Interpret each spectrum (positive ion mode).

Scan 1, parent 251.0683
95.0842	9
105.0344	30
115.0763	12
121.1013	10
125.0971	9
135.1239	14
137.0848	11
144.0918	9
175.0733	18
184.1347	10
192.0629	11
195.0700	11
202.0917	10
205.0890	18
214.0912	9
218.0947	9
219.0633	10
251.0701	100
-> Unassigned. tR 2.8 min.

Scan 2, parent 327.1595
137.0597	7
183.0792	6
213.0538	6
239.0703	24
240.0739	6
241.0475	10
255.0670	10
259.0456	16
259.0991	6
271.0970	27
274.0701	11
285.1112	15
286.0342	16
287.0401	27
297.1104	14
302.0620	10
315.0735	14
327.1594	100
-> Ion C20H23O4+, likely [M+H]+ of C20H22O4; structure open. tR 2.9 min.

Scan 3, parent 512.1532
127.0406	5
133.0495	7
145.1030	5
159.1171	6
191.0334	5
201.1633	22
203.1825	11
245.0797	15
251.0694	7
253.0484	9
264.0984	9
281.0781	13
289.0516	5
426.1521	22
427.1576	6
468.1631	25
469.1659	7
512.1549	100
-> Ion C24H27NNaO10+, likely [M+Na]+ of C24H27NO10; structure open. This scan alone may not settle the call. Estimated probability 0.77. tR 3.0 min.
Peaks: 133.0495 = C5H9O4+; 159.1171 = C12H15+; 191.0334 = C10H7O4+; 201.1633 = C15H21+; 251.0694 = C16H11O3+; 264.0984 = C15H15NNaO2+; 281.0781 = C15H14NaO4+; 289.0516 = C9H14NaO9+; 426.1521 = C21H25NNaO7+ (C3H2O3 lost); 468.1631 = C23H27NNaO8+ (CO2 lost); 512.1549 = C24H27NNaO10+ precursor

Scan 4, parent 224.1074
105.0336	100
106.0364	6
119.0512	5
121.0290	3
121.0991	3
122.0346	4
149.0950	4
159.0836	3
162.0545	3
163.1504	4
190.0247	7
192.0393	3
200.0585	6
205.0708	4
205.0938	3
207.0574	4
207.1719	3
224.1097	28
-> Best ion formula, uncertain: C15H14NO+. Estimated probability 0.58. tR 2.7 min.
Peaks: 105.0336 = C7H5O+ (C8H9N lost); 224.1097 = C15H14NO+ precursor

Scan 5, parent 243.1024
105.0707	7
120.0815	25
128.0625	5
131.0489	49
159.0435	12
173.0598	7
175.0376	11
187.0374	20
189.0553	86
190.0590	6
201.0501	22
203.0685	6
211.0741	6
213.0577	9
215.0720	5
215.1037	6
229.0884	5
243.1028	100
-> Formula candidates: C15H15O3+, score 0.87. Assuming C15H15O3+: main product ions: 189.0553 C11H9O3+, 173.0598 C11H9O2+, 159.0435 C10H7O2+, 131.0489 C9H7O+, 105.0707 C8H9+. tR 3.0 min.

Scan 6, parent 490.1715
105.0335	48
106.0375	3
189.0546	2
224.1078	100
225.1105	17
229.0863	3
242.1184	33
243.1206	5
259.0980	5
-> Best ion formula, uncertain: C24H28NO10+. Estimated probability 0.77. tR 2.9 min.
Peaks: 105.0335 = C7H5O+; 224.1078 = C15H14NO+; 242.1184 = C15H16NO2+

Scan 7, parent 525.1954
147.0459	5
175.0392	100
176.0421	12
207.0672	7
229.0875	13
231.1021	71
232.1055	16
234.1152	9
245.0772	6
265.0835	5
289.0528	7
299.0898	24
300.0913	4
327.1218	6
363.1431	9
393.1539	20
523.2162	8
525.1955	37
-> Best ion formula, uncertain: C23H34NaO12+. This scan alone may not settle the call. Estimated probability 0.80. tR 2.8 min.
Candidates for C23H34O12 [M+Na]+, with the chance of each: 0.14 C=CCc1cc(OC)c(OC2OC(COC3OC(C)C(O)C(O)C3O)C(O)C(O)C2O)c(OC)c1; 0.03 C=CCc1cc(OC)c(OC2OC(CO)C(O)C(O)C2OC2OC(C)C(O)C(O)C2O)c(OC)c1; 0.83 none of these
Peaks: 175.0392 = C10H7O3+; 231.1021 = C14H15O3+; 245.0772 = C12H14NaO4+; 289.0528 = C9H14NaO9+; 299.0898 = C15H16NaO5+; 327.1218 = C17H20NaO5+ (C6H14O7 lost); 525.1955 = C23H34NaO12+ precursor

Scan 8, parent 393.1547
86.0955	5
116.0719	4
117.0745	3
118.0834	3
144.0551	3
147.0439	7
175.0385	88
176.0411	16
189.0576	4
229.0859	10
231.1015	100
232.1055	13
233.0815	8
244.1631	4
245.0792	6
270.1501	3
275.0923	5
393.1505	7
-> Ion C20H25O8+, likely [M+H]+ of C20H24O8; structure open. Likely class: Coumarins and derivatives. Estimated probability 0.88. tR 2.9 min.
Candidates for C20H24O8 [M+H]+, with the chance of each: 0.14 CC(C)=CCc1cc2ccc(=O)oc2cc1OC1OC(CO)C(O)C(O)C1O; 0.07 CC(C)=CCc1c(OC2(O)C(CO)OCC(O)C2O)ccc2ccc(=O)oc12; 0.05 CC(C)=CCc1ccc2oc(=O)c(OC3OC(CO)C(O)C(O)C3O)cc2c1; 0.04 CC(C)=CCc1c(OC2OC(CO)C(O)C(O)C2O)ccc2ccc(=O)oc12; 0.70 none of these
Peaks: 147.0439 = C9H7O2+; 175.0385 = C10H7O3+; 229.0859 = C14H13O3+ (C6H12O5 lost); 231.1015 = C14H15O3+ (C6H10O5 lost); 233.0815 = C13H13O4+ (C7H12O4 lost); 275.0923 = C15H15O5+ (C5H10O3 lost); 393.1505 = C20H25O8+ precursor

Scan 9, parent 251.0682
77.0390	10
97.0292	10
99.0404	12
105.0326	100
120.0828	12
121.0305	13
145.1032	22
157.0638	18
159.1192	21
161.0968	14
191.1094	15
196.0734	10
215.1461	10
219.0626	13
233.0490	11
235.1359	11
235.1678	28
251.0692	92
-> Low-mass fragments fit 97.0292 C5H5O2+, 77.0390 C6H5+. tR 2.7 min.

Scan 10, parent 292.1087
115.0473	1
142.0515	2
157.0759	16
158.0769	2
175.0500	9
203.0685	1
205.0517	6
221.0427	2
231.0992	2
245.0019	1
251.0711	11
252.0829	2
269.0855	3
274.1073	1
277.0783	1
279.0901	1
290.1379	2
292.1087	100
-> Best ion formula, uncertain: C17H14N3O2+. Estimated probability 0.58. tR 3.0 min.
Peaks: 157.0759 = C10H9N2+ (C7H5NO2 lost); 175.0500 = C9H7N2O2+ (C8H7N lost); 292.1087 = C17H14N3O2+ precursor

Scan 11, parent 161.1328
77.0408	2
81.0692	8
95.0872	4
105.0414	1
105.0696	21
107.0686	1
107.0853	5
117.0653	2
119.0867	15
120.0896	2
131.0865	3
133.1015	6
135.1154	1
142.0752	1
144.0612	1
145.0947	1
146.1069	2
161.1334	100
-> Ion formula C12H17+; adduct and structure open. This scan alone may not settle the call. Estimated probability 0.98. tR 3.0 min.
Peaks: 81.0692 = C6H9+ (C6H8 lost); 105.0696 = C8H9+ (C4H8 lost); 107.0853 = C8H11+ (C4H6 lost); 131.0865 = C10H11+ (C2H6 lost); 133.1015 = C10H13+ (C2H4 lost); 161.1334 = C12H17+ precursor

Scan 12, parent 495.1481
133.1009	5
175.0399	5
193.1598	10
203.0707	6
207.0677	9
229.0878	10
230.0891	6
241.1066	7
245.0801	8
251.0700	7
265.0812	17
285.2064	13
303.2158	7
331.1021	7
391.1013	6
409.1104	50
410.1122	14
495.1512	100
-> Low-mass fragments fit 133.1009 C10H13+. tR 2.7 min.

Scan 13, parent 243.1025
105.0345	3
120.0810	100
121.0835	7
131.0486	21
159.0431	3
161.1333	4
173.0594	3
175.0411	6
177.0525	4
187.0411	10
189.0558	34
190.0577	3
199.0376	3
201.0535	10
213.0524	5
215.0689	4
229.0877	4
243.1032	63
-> Low-mass fragments fit 120.0810 C8H10N+. Commonly read as 120.0810 (phenylalanine immonium), though other structures fit. tR 3.0 min.

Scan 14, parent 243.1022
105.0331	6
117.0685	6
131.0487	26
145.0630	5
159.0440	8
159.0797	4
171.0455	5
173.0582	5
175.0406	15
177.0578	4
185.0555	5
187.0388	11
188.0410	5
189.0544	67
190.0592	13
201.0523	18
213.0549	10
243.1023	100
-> Ion formula C15H15O3+; adduct and structure open. This scan alone may not settle the call. Estimated probability 0.96. tR 2.7 min.
Candidates, with the chance of each: 0.19 Auraptenol, C=C(C)C(O)Cc1c(OC)ccc2ccc(=O)oc12 as [M+H-H2O]+; 0.09 Micromarin F, COc1ccc2ccc(=O)oc2c1CC=C(C)CO as [M+H-H2O]+; 0.03 Meranzin, COc1ccc2ccc(=O)oc2c1CC(O)C(C)(C)O as [M+H-2H2O]+; 0.69 none of these
Peaks: 105.0331 = C7H5O+ (C8H10O2 lost); 131.0487 = C9H7O+ (C6H8O2 lost); 159.0440 = C10H7O2+ (C5H8O lost); 159.0797 = C11H11O+ (C4H4O2 lost); 187.0388 = C11H7O3+ (C4H8 lost); 189.0544 = C11H9O3+ (C4H6 lost); 213.0549 = C13H9O3+ (C2H6 lost); 243.1023 = C15H15O3+ precursor

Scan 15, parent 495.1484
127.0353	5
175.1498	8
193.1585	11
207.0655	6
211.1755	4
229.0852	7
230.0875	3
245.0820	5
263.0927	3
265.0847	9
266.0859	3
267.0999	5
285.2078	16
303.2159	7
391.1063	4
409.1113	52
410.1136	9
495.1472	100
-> Best ion formula, uncertain: C21H28NaO12+. Estimated probability 0.60. tR 2.7 min.
Candidates for C21H28O12 [M+Na]+, with the chance of each: 0.16 COc1cc(C=CC(=O)OCC2OC(OC(C)(C)C(=O)O)C(O)C(O)C2O)cc(OC)c1O; 0.84 none of these
Peaks: 193.1585 = C13H21O+; 207.0655 = C11H11O4+; 229.0852 = C14H13O3+; 245.0820 = C14H13O4+; 263.0927 = C14H15O5+; 267.0999 = C15H16NaO3+; 495.1472 = C21H28NaO12+ precursor

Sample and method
Organism or sample type: Citrus sinensis
MS platform: maXis 4G
Preparation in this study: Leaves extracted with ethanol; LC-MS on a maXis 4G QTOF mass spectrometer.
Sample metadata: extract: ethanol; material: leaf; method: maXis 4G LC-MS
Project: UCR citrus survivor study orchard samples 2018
